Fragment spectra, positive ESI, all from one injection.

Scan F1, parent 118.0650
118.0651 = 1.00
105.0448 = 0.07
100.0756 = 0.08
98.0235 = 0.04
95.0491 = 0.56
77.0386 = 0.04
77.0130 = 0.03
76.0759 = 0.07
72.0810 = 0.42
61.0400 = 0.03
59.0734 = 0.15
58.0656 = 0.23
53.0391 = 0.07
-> Best ion formula, uncertain: C8H8N+. Eluted at 1.4 min.

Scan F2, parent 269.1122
209.1482 = 0.20
208.1446 = 0.77
189.0525 = 0.33
140.0703 = 0.26 <C7H10NO2+>
140.0164 = 0.23
130.0499 = 1.00 <C5H8NO3+>
129.0657 = 0.23 <C5H9N2O2+>
123.0803 = 0.26 <C8H11O+>
123.0440 = 0.77 <C7H7O2+>
107.0492 = 0.20 <C7H7O+>
103.0389 = 0.26 <C4H7O3+>
95.0855 = 0.26 <C7H11+>
95.0491 = 0.76 <C6H7O+>
84.0445 = 0.53 <C4H6NO+>
-> C12H17N2O5+; most likely C12H16N2O5 as [M+H]+. No structure assigned. Class: Carboxylic acids and derivatives. Confidence 0.75. Eluted at 1.4 min.

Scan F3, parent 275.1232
215.0914 = 0.14 <C10H15O5+>
155.0702 = 0.24 <C8H11O3+>
147.0767 = 0.18 <C5H11N2O3+>
130.0500 = 0.31 <C5H8NO3+>
129.0659 = 0.14 <C5H9N2O2+>
122.0271 = 0.15
116.1070 = 0.25 <C6H14NO+>
113.0596 = 0.12 <C6H9O2+>
111.0804 = 0.30 <C7H11O+>
100.1121 = 0.10 <C6H14N+>
86.0966 = 0.12 <C5H12N+>
85.0285 = 0.37 <C4H5O2+>
84.0446 = 0.11 <C4H6NO+>
61.0401 = 1.00
-> Best ion formula, uncertain: C11H19N2O6+. Confidence 0.63. Eluted at 1.4 min.

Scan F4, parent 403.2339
243.1338 = 0.11 <C11H19N2O4+>
227.1406 = 0.08
226.1075 = 0.05 <C11H16NO4+>
224.0295 = 0.14
161.1074 = 0.15 <C10H13N2+>
144.0808 = 1.00 <C10H10N+>
130.0500 = 0.12 <C5H8NO3+>
105.0335 = 0.05 <C7H5O+>
61.0401 = 0.07
-> Best ion formula, uncertain: C21H31N4O4+. Confidence 0.51. Eluted at 1.4 min.

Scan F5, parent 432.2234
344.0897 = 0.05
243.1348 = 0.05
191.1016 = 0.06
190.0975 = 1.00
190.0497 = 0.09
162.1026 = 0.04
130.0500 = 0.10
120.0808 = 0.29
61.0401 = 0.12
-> Small ions: 130.0500 C5H8NO3+, 120.0808 C8H10N+. Commonly read as 120.0808 (phenylalanine immonium), though other structures fit. Eluted at 1.4 min.

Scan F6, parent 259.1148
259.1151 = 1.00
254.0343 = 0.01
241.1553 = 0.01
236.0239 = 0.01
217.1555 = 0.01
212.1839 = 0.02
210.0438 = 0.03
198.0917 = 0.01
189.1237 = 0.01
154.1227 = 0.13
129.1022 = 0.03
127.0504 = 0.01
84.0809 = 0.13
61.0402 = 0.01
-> Small ions: 154.1227 C9H16NO+, 129.1022 C6H13N2O+, 127.0504 C5H7N2O2+, 84.0809 C5H10N+. Commonly read as 84.0809 (lysine or pipecolate immonium), though other structures fit. Eluted at 1.4 min.

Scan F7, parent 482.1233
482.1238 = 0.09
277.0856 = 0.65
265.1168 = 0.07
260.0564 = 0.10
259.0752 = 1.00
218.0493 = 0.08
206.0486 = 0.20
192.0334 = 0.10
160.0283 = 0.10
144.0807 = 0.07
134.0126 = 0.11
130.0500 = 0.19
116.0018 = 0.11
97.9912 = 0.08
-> Small ions: 144.0807 C10H10N+, 130.0500 C5H8NO3+. Eluted at 1.4 min.

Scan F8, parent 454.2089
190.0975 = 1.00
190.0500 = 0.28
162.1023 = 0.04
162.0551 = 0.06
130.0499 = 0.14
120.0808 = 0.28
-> Small ions: 130.0499 C5H8NO3+, 120.0808 C8H10N+. Commonly read as 120.0808 (phenylalanine immonium), though other structures fit. Eluted at 1.4 min.

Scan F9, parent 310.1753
265.1180 = 0.17 <C13H17N2O4+>
248.0914 = 0.07
247.1076 = 0.04 <C13H15N2O3+>
147.0764 = 0.11 <C5H11N2O3+>
136.0758 = 0.15 <C8H10NO+>
130.0499 = 1.00 <C5H8NO3+>
129.0659 = 0.14 <C5H9N2O2+>
91.0542 = 0.07 <C7H7+>
84.0445 = 0.11 <C4H6NO+>
-> Best ion formula, uncertain: C15H24N3O4+. Class: Carboxylic acids and derivatives. Confidence 0.89. Eluted at 1.4 min.

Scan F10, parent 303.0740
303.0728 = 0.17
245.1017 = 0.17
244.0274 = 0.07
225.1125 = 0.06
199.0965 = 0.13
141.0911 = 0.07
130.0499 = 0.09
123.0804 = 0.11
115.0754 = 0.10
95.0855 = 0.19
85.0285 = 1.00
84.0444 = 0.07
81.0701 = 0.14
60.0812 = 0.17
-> Small ions: 141.0911 C8H13O2+, 130.0499 C5H8NO3+, 123.0804 C8H11O+, 115.0754 C6H11O2+, 95.0855 C7H11+, 85.0285 C4H5O2+, 84.0444 C4H6NO+, 81.0701 C6H9+, 60.0812 C3H10N+. Commonly read as 85.0285 (the acylcarnitine marker), though other structures fit. Formula candidates: C12H16ClN2O5+ (73% of fragment height). Eluted at 1.4 min.

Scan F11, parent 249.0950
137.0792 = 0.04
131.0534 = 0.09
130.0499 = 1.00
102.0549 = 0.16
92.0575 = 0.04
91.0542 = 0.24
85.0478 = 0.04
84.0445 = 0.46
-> [M+H-H2O]+ of C13H15NO5; a weak lead is N-Phenylacetylglutamic acid, O=C(O)CCC(NC(=O)Cc1ccccc1)C(=O)O or something close to it. Class: Carboxylic acids and derivatives. What was isolated is the M+1 isotope of that ion. Confidence 0.54. Eluted at 1.5 min.

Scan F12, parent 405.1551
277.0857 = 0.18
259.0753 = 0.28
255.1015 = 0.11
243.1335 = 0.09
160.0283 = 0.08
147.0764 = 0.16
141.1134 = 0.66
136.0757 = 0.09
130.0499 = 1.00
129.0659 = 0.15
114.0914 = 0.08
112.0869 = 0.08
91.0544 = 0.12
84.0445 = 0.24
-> Small ions: 147.0764 C5H11N2O3+, 141.1134 C6H13N4+, 136.0757 C8H10NO+, 130.0499 C5H8NO3+, 129.0659 C5H9N2O2+, 114.0914 C6H12NO+, 112.0869 C5H10N3+, 91.0544 C7H7+, 84.0445 C4H6NO+. Commonly read as 84.0445 (glutamate or glutamine fragment), though other structures fit. Formula candidates: C22H21N4O4+ (93% of fragment height). Eluted at 1.5 min.

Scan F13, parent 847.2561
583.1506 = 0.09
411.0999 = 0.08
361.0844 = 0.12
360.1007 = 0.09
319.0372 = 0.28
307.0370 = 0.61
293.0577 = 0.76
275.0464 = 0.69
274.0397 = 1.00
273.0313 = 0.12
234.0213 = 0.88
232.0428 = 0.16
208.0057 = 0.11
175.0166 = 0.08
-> [2M+Na]+ of C15H20N6O8; best candidate, uncertain: N6-Threonylcarbamoyladenosine, CC(O)C(NC(=O)Nc1ncnc2c1ncn2C1OC(CO)C(O)C1O)C(=O)O. Class: Purine nucleosides. Another ion of the same compound would help confirm this. Confidence 0.70. Eluted at 1.5 min.

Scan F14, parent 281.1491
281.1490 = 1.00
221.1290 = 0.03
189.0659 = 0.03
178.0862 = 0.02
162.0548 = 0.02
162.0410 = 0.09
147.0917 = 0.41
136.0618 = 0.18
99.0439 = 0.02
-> Small ions: 147.0917 C9H11N2+, 136.0618 C5H6N5+. Commonly read as 136.0618 (protonated adenine), though other structures fit. Eluted at 1.5 min.

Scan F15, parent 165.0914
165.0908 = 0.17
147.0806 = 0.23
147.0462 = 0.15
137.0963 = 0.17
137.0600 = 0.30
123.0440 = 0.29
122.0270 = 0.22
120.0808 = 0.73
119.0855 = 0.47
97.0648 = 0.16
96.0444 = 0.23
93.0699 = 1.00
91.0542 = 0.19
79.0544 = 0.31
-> Mass differences fit H2O to 147.0806, C2H4 to 137.0600, C3H6 to 123.0440, CH2O2 to 119.0855. Small ions: 137.0963 C9H13O+, 123.0440 C7H7O2+, 120.0808 C8H10N+, 119.0855 C9H11+, 97.0648 C6H9O+, 96.0444 C5H6NO+, 93.0699 C7H9+, 91.0542 C7H7+, 79.0544 C6H7+. Commonly read as 120.0808 (phenylalanine immonium), 91.0542 (benzyl or tropylium), though other structures fit. Eluted at 1.5 min.

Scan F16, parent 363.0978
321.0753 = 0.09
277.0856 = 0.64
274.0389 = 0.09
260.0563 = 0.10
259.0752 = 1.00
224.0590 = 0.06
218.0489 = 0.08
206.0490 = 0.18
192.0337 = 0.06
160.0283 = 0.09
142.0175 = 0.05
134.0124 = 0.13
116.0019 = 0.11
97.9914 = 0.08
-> Likely calcium adduct ion: CaC14H19N4O5+. Confidence 0.53. Eluted at 1.5 min.

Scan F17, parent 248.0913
137.0792 = 0.04
136.0757 = 0.28 <C8H10NO+>
130.0499 = 1.00 <C5H8NO3+>
102.0549 = 0.15 <C4H8NO2+>
91.0542 = 0.29 <C7H7+>
86.0318 = 0.09
85.0285 = 0.20 <C4H5O2+>
84.0445 = 0.56 <C4H6NO+>
-> [M+H-H2O]+ of C13H15NO5; a weak lead is N-Phenylacetylglutamic acid, O=C(O)CCC(NC(=O)Cc1ccccc1)C(=O)O or something close to it. Class: Carboxylic acids and derivatives. Confidence 0.63. Eluted at 1.5 min.
Chance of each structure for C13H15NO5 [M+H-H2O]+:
0.45 N-Phenylacetylglutamic acid, O=C(O)CCC(NC(=O)Cc1ccccc1)C(=O)O
0.55 something else

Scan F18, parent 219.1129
219.1133 = 0.05 <C12H15N2O2+ precursor>
159.1019 = 0.05
136.0757 = 1.00 <C8H10NO+>
133.0858 = 0.04
113.0597 = 0.08 <C6H9O2+>
102.0550 = 0.11 <C4H8NO2+>
101.0709 = 0.07 <C4H9N2O+>
91.0542 = 0.48 <C7H7+>
89.0598 = 0.10
84.0445 = 0.75 <C4H6NO+>
83.0604 = 0.09 <C4H7N2+>
61.0401 = 0.29
55.0547 = 0.04 <C4H7+>
-> C12H15N2O2+; most likely C12H14N2O2 as [M+H]+. No structure assigned. Class: Benzene and substituted derivatives. Confidence 0.83. Eluted at 1.5 min.

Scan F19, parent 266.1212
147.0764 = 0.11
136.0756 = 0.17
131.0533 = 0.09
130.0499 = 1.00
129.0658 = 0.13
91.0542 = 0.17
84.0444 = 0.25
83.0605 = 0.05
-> [M+H]+ of C13H16N2O4, probably Phenylacetylglutamine, NC(=O)CCC(NC(=O)Cc1ccccc1)C(=O)O. Class: Carboxylic acids and derivatives. What was isolated is the M+1 isotope of that ion. Confidence 0.78. Eluted at 1.6 min.

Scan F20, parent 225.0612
207.0509 = 0.15 <C8H15O2S2+>
177.0578 = 0.10 <C7H13O3S+>
161.0630 = 0.18 <C7H13O2S+>
143.0525 = 0.20 <C7H11OS+>
130.0499 = 0.34
115.0576 = 0.33 <C6H11S+>
114.0914 = 0.38
113.0597 = 1.00 <C6H9O2+>
95.0492 = 0.24 <C6H7O+>
84.0445 = 0.32
71.0494 = 0.63 <C4H7O+>
69.0702 = 0.14 <C5H9+>
67.0546 = 0.14 <C5H7+>
61.0110 = 0.31 <C2H5S+>
-> C8H17O3S2+; most likely C8H16O3S2 as [M+H]+. No structure assigned. Confidence 0.76. Eluted at 1.6 min.

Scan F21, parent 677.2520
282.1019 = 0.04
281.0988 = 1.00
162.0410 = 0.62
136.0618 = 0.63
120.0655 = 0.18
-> Small ions: 162.0410 C6H4N5O+, 136.0618 C5H6N5+, 120.0655 C4H10NO3+. Commonly read as 136.0618 (protonated adenine), though other structures fit. Eluted at 1.6 min.

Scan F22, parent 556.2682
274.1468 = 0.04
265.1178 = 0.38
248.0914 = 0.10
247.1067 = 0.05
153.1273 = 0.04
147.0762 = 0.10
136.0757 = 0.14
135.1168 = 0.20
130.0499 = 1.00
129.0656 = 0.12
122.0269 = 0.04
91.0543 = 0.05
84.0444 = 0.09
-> Small ions: 147.0762 C5H11N2O3+, 136.0757 C8H10NO+, 135.1168 C10H15+, 130.0499 C5H8NO3+, 129.0656 C5H9N2O2+, 91.0543 C7H7+, 84.0444 C4H6NO+. Formula candidates: C26H42N3O8S+ (100% of fragment height). Eluted at 1.6 min.

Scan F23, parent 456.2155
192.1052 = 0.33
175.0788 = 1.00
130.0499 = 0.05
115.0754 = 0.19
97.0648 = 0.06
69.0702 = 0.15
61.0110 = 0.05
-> Formula candidates: C21H34N3O6S+ (97% of fragment height). If right, neutral C21H33N3O6S, [M+H]+. If C21H34N3O6S+: assigned ions: 192.1052 C8H18NO2S+, 175.0788 C8H15O2S+, 130.0499 C5H8NO3+, 115.0754 C6H11O2+, 97.0648 C6H9O+, 69.0702 C5H9+, 61.0110 C2H5S+. Eluted at 1.7 min.

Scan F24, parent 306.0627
289.0371 = 0.51 <C11H13O7S+>
271.0267 = 0.06 <C11H11O6S+>
265.1154 = 0.07
243.0321 = 0.08 <C10H11O5S+>
229.0166 = 0.58 <C9H9O5S+>
209.0809 = 0.15 <C11H13O4+>
203.0008 = 0.05 <C7H7O5S+>
191.0704 = 0.09
163.0754 = 0.12 <C10H11O2+>
149.0598 = 0.37 <C9H9O2+>
145.0646 = 0.05 <C10H9O+>
132.0525 = 0.04
131.0491 = 1.00 <C9H7O+>
117.0699 = 0.13 <C9H9+>
-> Best ion formula, uncertain: C11H16NO7S+. Confidence 0.70. Eluted at 1.7 min.
Chance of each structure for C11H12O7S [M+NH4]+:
0.16 O=C1CCC(Cc2ccc(O)c(OS(=O)(=O)O)c2)O1
0.04 O=C1CCC(Cc2ccc(OS(=O)(=O)O)c(O)c2)O1
0.80 something else

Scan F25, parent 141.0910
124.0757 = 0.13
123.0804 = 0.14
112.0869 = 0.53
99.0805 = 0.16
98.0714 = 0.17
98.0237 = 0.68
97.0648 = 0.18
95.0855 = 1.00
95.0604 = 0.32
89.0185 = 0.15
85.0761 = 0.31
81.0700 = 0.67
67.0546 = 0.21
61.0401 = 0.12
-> C8H13O2+; most likely C8H12O2 as [M+H]+. No structure assigned. Eluted at 1.7 min.

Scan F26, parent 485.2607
243.1339 = 0.27 <C11H19N2O4+>
226.1075 = 0.12 <C11H16NO4+>
225.1234 = 0.06 <C11H17N2O3+>
147.0764 = 0.18 <C5H11N2O3+>
130.0499 = 1.00 <C5H8NO3+>
129.0658 = 0.22 <C5H9N2O2+>
114.0914 = 0.13 <C6H12NO+>
101.0708 = 0.05 <C4H9N2O+>
97.0649 = 0.05 <C6H9O+>
84.0445 = 0.13 <C4H6NO+>
83.0604 = 0.05 <C4H7N2+>
69.0702 = 0.06 <C5H9+>
-> Best ion formula, uncertain: C22H37N4O8+. Class: Carboxylic acids and derivatives. Confidence 0.83. Eluted at 1.7 min.

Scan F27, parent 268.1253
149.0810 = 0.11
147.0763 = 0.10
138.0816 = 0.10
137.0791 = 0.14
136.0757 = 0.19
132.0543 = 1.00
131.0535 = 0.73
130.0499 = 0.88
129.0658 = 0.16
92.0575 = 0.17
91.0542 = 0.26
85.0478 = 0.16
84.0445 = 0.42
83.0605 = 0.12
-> Small ions: 149.0810 C6H13O4+, 147.0763 C5H11N2O3+, 130.0499 C5H8NO3+, 129.0658 C5H9N2O2+, 84.0445 C4H6NO+, 83.0605 C4H7N2+. Commonly read as 84.0445 (glutamate or glutamine fragment), though other structures fit. Eluted at 1.7 min.

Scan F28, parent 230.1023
212.0916 = 0.12 <C10H14NO4+>
212.0377 = 0.17
184.0970 = 0.08 <C9H14NO3+>
166.0861 = 0.08 <C9H12NO2+>
158.9882 = 0.08
152.0707 = 0.10 <C8H10NO2+>
141.1021 = 0.11
137.0597 = 1.00 <C8H9O2+>
127.0753 = 0.14 <C7H11O2+>
109.0648 = 0.38 <C7H9O+>
93.0699 = 0.10 <C7H9+>
81.0700 = 0.33 <C6H9+>
76.0395 = 0.08 <C2H6NO2+>
70.0654 = 0.15 <C4H8N+>
-> A weak lead: FA 8:2;O2 amide of glycine, C10H15NO5, [M+H]+. Confidence 0.71. Eluted at 1.7 min.

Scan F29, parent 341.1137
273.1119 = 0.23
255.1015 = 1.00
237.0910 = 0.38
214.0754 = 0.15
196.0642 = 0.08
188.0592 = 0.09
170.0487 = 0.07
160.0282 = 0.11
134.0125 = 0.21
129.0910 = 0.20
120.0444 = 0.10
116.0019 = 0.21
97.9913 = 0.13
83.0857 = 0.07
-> Likely metal adduct ion. Confidence 0.54. Eluted at 1.7 min.

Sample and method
Sample origin: Homo sapiens
Acquired on: Q Exactive
This injection: material: urine; method: C18 RP-UHPLC, positive mode, Q Exactive
Title: IIN - Seed Urine Data
MassIVE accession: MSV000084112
